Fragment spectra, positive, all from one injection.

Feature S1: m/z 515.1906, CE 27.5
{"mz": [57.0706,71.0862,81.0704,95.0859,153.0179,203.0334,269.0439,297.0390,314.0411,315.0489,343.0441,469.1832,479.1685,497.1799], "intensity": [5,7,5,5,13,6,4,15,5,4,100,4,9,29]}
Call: C27H31O10+; most likely C27H30O10 as [M+H]+. No structure assigned.
Assigned peaks: 57.0706 C4H9+ | 71.0862 C5H11+ | 81.0704 C6H9+ | 95.0859 C7H11+ | 153.0179 C7H5O4+ | 203.0334 C11H7O4+ | 269.0439 C15H9O5+ | 297.0390 C16H9O6+ | 343.0441 C17H11O8+ (loss of C10H20O2) | 497.1799 C27H29O9+ (loss of H2O)

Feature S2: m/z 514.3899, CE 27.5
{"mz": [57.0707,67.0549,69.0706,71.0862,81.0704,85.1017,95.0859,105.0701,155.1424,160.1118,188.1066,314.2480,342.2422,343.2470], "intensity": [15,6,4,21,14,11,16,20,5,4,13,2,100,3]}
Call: Formula candidates: C32H52NO4+ 0.80. Assuming C32H52NO4+: main product ions: 342.2422 C22H32NO2+, 188.1066 C12H14NO+, 160.1118 C11H14N+, 155.1424 C10H19O+, 105.0701 C8H9+, 95.0859 C7H11+, 85.1017 C6H13+, 81.0704 C6H9+, 71.0862 C5H11+, 67.0549 C5H7+, 57.0707 C4H9+.

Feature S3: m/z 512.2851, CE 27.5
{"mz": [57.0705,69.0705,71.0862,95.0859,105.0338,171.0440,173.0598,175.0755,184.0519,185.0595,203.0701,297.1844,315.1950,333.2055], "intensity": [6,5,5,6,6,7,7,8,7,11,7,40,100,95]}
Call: C26H42NO9+; most likely C26H38O9 as [M+NH4]+. No structure assigned.
Assigned peaks: 57.0705 C4H9+ | 69.0705 C5H9+ | 71.0862 C5H11+ | 95.0859 C7H11+ | 105.0338 C7H5O+ | 171.0440 C11H7O2+ | 173.0598 C11H9O2+ | 175.0755 C11H11O2+ | 185.0595 C12H9O2+ | 203.0701 C12H11O3+ | 315.1950 C20H27O3+ (loss of C6H15NO6) | 333.2055 C20H29O4+ (loss of C6H13NO5)

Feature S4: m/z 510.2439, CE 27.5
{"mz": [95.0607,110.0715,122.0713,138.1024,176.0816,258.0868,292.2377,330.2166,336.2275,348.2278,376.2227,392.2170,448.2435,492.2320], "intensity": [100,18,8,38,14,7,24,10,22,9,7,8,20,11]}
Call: Ion formula probably C24H36N3O9+.
Assigned peaks: 95.0607 C5H7N2+ | 110.0715 C5H8N3+ | 122.0713 C6H8N3+ | 138.1024 C7H12N3+ | 176.0816 C9H10N3O+ | 258.0868 C13H12N3O3+ | 292.2377 C17H30N3O+ | 336.2275 C18H30N3O3+ (loss of C6H6O6) | 348.2278 C19H30N3O3+ (loss of C5H6O6) | 376.2227 C20H30N3O4+ (loss of C4H6O5) | 392.2170 C20H30N3O5+ (loss of C4H6O4) | 448.2435 C23H34N3O6+ (loss of CH2O3)

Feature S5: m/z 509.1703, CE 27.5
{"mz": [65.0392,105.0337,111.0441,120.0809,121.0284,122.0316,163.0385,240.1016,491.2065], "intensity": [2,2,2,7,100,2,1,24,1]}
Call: By mass alone: 120.0809 C8H10N+. Formula candidates: C30H25N2O6+ 0.42.

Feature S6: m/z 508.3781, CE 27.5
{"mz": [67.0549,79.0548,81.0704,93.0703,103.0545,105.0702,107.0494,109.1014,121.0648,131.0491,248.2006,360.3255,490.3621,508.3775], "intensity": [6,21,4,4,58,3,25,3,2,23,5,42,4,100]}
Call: Formula candidates: C33H50NO3+ 0.83. If right, neutral C33H49NO3, [M+H]+. Assuming C33H50NO3+: assigned ions: 360.3255 C24H42NO+, 248.2006 C16H26NO+, 131.0491 C9H7O+, 109.1014 C8H13+, 107.0494 C7H7O+, 105.0702 C8H9+, 103.0545 C8H7+, 93.0703 C7H9+, 81.0704 C6H9+, 79.0548 C6H7+, 67.0549 C5H7+.

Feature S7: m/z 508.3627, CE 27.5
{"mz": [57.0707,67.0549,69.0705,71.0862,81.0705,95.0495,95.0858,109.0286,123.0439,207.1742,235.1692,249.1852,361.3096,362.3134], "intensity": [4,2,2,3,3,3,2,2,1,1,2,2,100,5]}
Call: Formula candidates: C29H50NO6+ 0.88.

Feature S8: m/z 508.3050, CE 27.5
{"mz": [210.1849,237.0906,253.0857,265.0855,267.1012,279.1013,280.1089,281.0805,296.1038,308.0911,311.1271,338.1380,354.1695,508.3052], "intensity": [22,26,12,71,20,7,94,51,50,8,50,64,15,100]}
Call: Formula candidates: C31H42NO5+ 0.78. Assuming C31H42NO5+: fragments: 354.1695 C21H24NO4+, 338.1380 C20H20NO4+, 311.1271 C19H19O4+, 308.0911 C18H14NO4+, 281.0805 C17H13O4+, 279.1013 C18H15O3+, 267.1012 C17H15O3+, 265.0855 C17H13O3+, 253.0857 C16H13O3+, 237.0906 C16H13O2+, 210.1849 C13H24NO+.

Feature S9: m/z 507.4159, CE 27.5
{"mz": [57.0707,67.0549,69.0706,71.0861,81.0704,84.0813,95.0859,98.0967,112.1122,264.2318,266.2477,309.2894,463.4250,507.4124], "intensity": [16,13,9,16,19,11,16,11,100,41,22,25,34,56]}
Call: By mass alone: 112.1122 C7H14N+, 98.0967 C6H12N+, 95.0859 C7H11+, 84.0813 C5H10N+, 81.0704 C6H9+, 71.0861 C5H11+, 69.0706 C5H9+, 67.0549 C5H7+. Formula candidates: C30H55N2O4+ 0.43.

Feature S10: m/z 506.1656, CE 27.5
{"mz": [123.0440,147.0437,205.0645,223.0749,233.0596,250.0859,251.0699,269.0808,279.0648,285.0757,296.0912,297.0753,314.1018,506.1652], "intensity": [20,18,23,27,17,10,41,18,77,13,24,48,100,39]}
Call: C24H28NO11+; most likely C24H27NO11 as [M+H]+. No structure assigned.
Assigned peaks: 123.0440 C7H7O2+ | 147.0437 C9H7O2+ | 205.0645 C15H9O+ | 223.0749 C15H11O2+ | 233.0596 C16H9O2+ | 250.0859 C16H12NO2+ | 251.0699 C16H11O3+ | 269.0808 C16H13O4+ | 279.0648 C17H11O4+ | 285.0757 C16H13O5+ | 296.0912 C17H14NO4+ | 297.0753 C17H13O5+ | 314.1018 C17H16NO5+ (loss of C7H12O6) | 506.1652 C24H28NO11+ (precursor)

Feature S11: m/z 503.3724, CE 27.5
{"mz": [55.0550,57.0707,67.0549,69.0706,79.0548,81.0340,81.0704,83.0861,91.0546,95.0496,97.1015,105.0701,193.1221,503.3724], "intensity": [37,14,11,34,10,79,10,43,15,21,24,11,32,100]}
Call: Ion formula probably C31H51O5+.
Assigned peaks: 55.0550 C4H7+ | 57.0707 C4H9+ | 67.0549 C5H7+ | 69.0706 C5H9+ | 79.0548 C6H7+ | 81.0340 C5H5O+ | 81.0704 C6H9+ | 83.0861 C6H11+ | 91.0546 C7H7+ | 95.0496 C6H7O+ | 97.1015 C7H13+ | 105.0701 C8H9+ | 193.1221 C12H17O2+ | 503.3724 C31H51O5+ (precursor)

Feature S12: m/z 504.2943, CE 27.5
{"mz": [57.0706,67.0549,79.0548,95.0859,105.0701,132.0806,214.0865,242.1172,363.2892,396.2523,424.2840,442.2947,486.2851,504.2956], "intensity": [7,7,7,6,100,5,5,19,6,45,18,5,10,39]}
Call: Ion formula probably C28H42NO7+.
Assigned peaks: 57.0706 C4H9+ | 67.0549 C5H7+ | 79.0548 C6H7+ | 95.0859 C7H11+ | 105.0701 C8H9+ | 132.0806 C9H10N+ | 214.0865 C13H12NO2+ | 242.1172 C15H16NO2+ | 363.2892 C23H39O3+ (loss of C5H3NO4) | 396.2523 C25H34NO3+ (loss of C3H8O4) | 424.2840 C27H38NO3+ (loss of CH4O4) | 442.2947 C27H40NO4+ (loss of CH2O3) | 486.2851 C28H40NO6+ (loss of H2O) | 504.2956 C28H42NO7+ (precursor)

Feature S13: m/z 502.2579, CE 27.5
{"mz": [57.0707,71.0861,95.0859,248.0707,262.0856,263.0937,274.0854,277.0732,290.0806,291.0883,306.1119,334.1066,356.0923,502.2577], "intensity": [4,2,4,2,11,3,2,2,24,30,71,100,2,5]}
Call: Formula candidates: C31H36NO5+ 0.90; C23H40N3O7S+ 0.08. Assuming C31H36NO5+: assigned ions: 334.1066 C20H16NO4+, 306.1119 C19H16NO3+, 290.0806 C18H12NO3+, 262.0856 C17H12NO2+, 57.0707 C4H9+.

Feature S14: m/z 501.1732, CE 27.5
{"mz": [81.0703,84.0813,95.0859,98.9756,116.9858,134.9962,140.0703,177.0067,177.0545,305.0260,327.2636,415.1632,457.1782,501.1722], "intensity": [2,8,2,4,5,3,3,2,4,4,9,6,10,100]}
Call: By mass alone: 95.0859 C7H11+, 84.0813 C5H10N+, 81.0703 C6H9+. Possible markers: 84.0813 (lysine or pipecolate immonium).

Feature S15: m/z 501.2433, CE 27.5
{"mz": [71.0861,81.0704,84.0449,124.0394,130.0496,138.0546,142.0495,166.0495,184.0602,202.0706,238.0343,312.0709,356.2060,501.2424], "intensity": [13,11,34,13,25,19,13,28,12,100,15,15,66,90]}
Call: Formula candidates: C23H37N2O10+ 0.79. Assuming C23H37N2O10+: main product ions: 356.2060 C18H30NO6+, 312.0709 C13H14NO8+, 238.0343 C10H8NO6+, 202.0706 C8H12NO5+, 184.0602 C8H10NO4+, 166.0495 C8H8NO3+, 142.0495 C6H8NO3+, 138.0546 C7H8NO2+, 130.0496 C5H8NO3+, 124.0394 C6H6NO2+, 84.0449 C4H6NO+, 81.0704 C6H9+, 71.0861 C5H11+.

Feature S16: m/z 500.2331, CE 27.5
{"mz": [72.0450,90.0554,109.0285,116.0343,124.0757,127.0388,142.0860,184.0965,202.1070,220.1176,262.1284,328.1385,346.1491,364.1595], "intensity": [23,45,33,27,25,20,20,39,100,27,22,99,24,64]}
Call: C20H38NO13+; most likely C20H37NO13 as [M+H]+. No structure assigned.
Assigned peaks: 72.0450 C3H6NO+ | 90.0554 C3H8NO2+ | 109.0285 C6H5O2+ | 116.0343 C4H6NO3+ | 124.0757 C7H10NO+ | 127.0388 C6H7O3+ | 142.0860 C7H12NO2+ | 184.0965 C9H14NO3+ | 202.1070 C9H16NO4+ | 220.1176 C9H18NO5+ | 262.1284 C11H20NO6+ | 364.1595 C15H26NO9+ (loss of C5H12O4)

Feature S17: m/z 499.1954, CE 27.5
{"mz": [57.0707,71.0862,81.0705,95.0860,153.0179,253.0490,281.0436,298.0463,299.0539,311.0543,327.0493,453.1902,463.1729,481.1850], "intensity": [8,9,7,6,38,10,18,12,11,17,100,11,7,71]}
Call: C27H31O9+; most likely C27H30O9 as [M+H]+. No structure assigned.
Assigned peaks: 57.0707 C4H9+ | 71.0862 C5H11+ | 81.0705 C6H9+ | 95.0860 C7H11+ | 153.0179 C7H5O4+ | 253.0490 C15H9O4+ | 311.0543 C17H11O6+ (loss of C10H20O3) | 327.0493 C17H11O7+ (loss of C10H20O2) | 453.1902 C26H29O7+ (loss of CH2O2) | 481.1850 C27H29O8+ (loss of H2O)

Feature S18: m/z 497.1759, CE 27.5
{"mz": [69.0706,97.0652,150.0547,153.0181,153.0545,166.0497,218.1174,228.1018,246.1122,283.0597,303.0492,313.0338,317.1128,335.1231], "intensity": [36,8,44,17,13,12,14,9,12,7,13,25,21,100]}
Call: Ion formula probably C22H29N2O11+.
Assigned peaks: 69.0706 C5H9+ | 97.0652 C6H9O+ | 150.0547 C8H8NO2+ | 153.0181 C7H5O4+ | 153.0545 C8H9O3+ | 166.0497 C8H8NO3+ | 218.1174 C13H16NO2+ | 228.1018 C14H14NO2+ | 246.1122 C14H16NO3+ | 303.0492 C15H11O7+ (loss of C7H18N2O4) | 317.1128 C16H17N2O5+ (loss of C6H12O6) | 335.1231 C16H19N2O6+ (loss of C6H10O5)

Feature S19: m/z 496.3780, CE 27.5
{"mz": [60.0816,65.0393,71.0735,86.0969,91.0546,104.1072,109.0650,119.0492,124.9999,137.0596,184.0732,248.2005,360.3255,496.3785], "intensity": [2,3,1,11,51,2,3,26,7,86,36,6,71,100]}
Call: Formula candidates: C32H50NO3+ 0.81. Assuming C32H50NO3+: fragments: 360.3255 C24H42NO+, 248.2005 C16H26NO+, 137.0596 C8H9O2+, 119.0492 C8H7O+, 91.0546 C7H7+, 86.0969 C5H12N+.

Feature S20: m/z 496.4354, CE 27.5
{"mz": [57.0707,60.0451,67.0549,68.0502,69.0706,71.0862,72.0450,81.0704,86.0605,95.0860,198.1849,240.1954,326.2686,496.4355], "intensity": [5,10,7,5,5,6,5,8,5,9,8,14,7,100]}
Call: Ion formula probably C30H58NO4+.
Assigned peaks: 57.0707 C4H9+ | 60.0451 C2H6NO+ | 67.0549 C5H7+ | 68.0502 C4H6N+ | 69.0706 C5H9+ | 71.0862 C5H11+ | 72.0450 C3H6NO+ | 81.0704 C6H9+ | 86.0605 C4H8NO+ | 95.0860 C7H11+ | 198.1849 C12H24NO+ | 240.1954 C14H26NO2+ | 326.2686 C19H36NO3+ (loss of C11H22O) | 496.4355 C30H58NO4+ (precursor)

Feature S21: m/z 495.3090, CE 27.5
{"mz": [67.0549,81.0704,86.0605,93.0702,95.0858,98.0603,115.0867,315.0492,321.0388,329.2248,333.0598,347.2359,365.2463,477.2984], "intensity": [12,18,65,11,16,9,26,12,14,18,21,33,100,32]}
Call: Neutral losses: H2O to 477.2984. By mass alone: 115.0867 C5H11N2O+, 98.0603 C5H8NO+, 95.0858 C7H11+, 93.0702 C7H9+, 86.0605 C4H8NO+, 81.0704 C6H9+, 67.0549 C5H7+. Formula candidates: C23H47N2O7S+ 0.17.

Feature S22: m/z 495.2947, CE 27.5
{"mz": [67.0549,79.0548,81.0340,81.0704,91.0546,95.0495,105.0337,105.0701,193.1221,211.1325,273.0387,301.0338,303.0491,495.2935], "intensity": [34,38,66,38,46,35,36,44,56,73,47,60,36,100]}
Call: Ion formula probably C27H43O8+.
Assigned peaks: 67.0549 C5H7+ | 79.0548 C6H7+ | 81.0340 C5H5O+ | 81.0704 C6H9+ | 91.0546 C7H7+ | 95.0495 C6H7O+ | 105.0337 C7H5O+ | 105.0701 C8H9+ | 193.1221 C12H17O2+ | 211.1325 C12H19O3+ | 495.2935 C27H43O8+ (precursor)

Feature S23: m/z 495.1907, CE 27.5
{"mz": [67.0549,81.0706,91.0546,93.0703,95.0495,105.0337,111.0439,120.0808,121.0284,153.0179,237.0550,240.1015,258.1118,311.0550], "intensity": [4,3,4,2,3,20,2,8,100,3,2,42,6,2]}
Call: Formula candidates: C30H27N2O5+ 0.69. If right, neutral C30H26N2O5, [M+H]+. Assuming C30H27N2O5+: peaks explained: 258.1118 C15H16NO3+, 240.1015 C15H14NO2+, 121.0284 C7H5O2+, 120.0808 C8H10N+, 105.0337 C7H5O+, 91.0546 C7H7+.

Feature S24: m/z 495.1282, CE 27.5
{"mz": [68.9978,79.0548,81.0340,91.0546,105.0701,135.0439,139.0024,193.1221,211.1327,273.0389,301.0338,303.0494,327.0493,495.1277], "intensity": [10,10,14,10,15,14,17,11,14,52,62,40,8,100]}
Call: C26H23O10+; most likely C26H22O10 as [M+H]+. No structure assigned.
Assigned peaks: 68.9978 C3HO2+ | 79.0548 C6H7+ | 81.0340 C5H5O+ | 91.0546 C7H7+ | 105.0701 C8H9+ | 135.0439 C8H7O2+ | 273.0389 C14H9O6+ | 301.0338 C15H9O7+ (loss of C11H14O3) | 303.0494 C15H11O7+ (loss of C11H12O3) | 327.0493 C17H11O7+ (loss of C9H12O3) | 495.1277 C26H23O10+ (precursor)
Possible structures for C26H22O10 [M+H]+ (probability): COCC1Oc2ccc(-c3oc4cc(O)cc(O)c4c(=O)c3O)cc2OC1c1ccc(O)c(OC)c1 (20%) | COc1ccc(C2Oc3cc(-c4oc5cc(O)cc(O)c5c(=O)c4O)ccc3OC2CO)cc1OC (9%) | not listed (71%)

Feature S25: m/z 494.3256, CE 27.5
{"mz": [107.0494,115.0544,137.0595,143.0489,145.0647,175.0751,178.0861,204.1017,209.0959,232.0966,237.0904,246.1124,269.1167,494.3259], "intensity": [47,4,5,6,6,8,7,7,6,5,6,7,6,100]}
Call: C31H44NO4+; most likely C31H43NO4 as [M+H]+. No structure assigned.
Assigned peaks: 107.0494 C7H7O+ | 115.0544 C9H7+ | 137.0595 C8H9O2+ | 143.0489 C10H7O+ | 145.0647 C10H9O+ | 175.0751 C11H11O2+ | 178.0861 C10H12NO2+ | 204.1017 C12H14NO2+ | 209.0959 C15H13O+ | 232.0966 C13H14NO3+ | 237.0904 C16H13O2+ | 246.1124 C14H16NO3+ | 269.1167 C17H17O3+ | 494.3259 C31H44NO4+ (precursor)

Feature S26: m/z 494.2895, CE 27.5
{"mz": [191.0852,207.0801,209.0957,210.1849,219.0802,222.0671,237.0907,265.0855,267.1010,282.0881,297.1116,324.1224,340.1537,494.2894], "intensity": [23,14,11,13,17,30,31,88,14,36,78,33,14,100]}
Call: Ion formula probably C30H40NO5+.
Assigned peaks: 191.0852 C15H11+ | 207.0801 C15H11O+ | 209.0957 C15H13O+ | 210.1849 C13H24NO+ | 219.0802 C16H11O+ | 222.0671 C15H10O2+• | 237.0907 C16H13O2+ | 265.0855 C17H13O3+ | 267.1010 C17H15O3+ | 282.0881 C17H14O4+• | 297.1116 C18H17O4+ (loss of C12H23NO) | 324.1224 C19H18NO4+ (loss of C11H22O) | 340.1537 C20H22NO4+ (loss of C10H18O) | 494.2894 C30H40NO5+ (precursor)

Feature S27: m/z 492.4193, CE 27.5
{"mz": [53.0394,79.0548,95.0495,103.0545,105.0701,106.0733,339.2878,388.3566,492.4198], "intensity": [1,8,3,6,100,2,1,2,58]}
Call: Ion formula probably C34H54NO+.
Assigned peaks: 79.0548 C6H7+ | 103.0545 C8H7+ | 105.0701 C8H9+ | 492.4198 C34H54NO+ (precursor)

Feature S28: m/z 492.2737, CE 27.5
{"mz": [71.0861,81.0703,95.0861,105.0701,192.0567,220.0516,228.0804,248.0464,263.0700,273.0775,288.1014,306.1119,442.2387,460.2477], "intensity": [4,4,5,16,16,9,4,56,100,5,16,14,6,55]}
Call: Neutral losses: CH4O to 460.2477. Formula candidates: C30H38NO5+ 0.85. Assuming C30H38NO5+: fragment formulas: 460.2477 C29H34NO4+, 442.2387 C29H32NO3+, 306.1119 C19H16NO3+, 288.1014 C19H14NO2+, 263.0700 C17H11O3+, 228.0804 C17H10N+, 105.0701 C8H9+, 95.0861 C7H11+, 81.0703 C6H9+, 71.0861 C5H11+.

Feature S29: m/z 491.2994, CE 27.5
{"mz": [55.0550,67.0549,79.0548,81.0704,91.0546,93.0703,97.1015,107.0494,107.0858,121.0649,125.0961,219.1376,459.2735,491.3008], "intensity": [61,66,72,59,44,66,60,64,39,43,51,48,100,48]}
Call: Ion formula probably C28H43O7+.
Assigned peaks: 55.0550 C4H7+ | 67.0549 C5H7+ | 79.0548 C6H7+ | 81.0704 C6H9+ | 91.0546 C7H7+ | 93.0703 C7H9+ | 97.1015 C7H13+ | 107.0494 C7H7O+ | 107.0858 C8H11+ | 121.0649 C8H9O+ | 125.0961 C8H13O+ | 219.1376 C14H19O2+ | 459.2735 C27H39O6+ (loss of CH4O) | 491.3008 C28H43O7+ (precursor)

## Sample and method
Species named by the depositors: Houttuynia cordata
Mass spectrometer: Q Exactive
Dataset: Reference metabolome of Houttuynia cordata, several tissues, redundant spectra removed
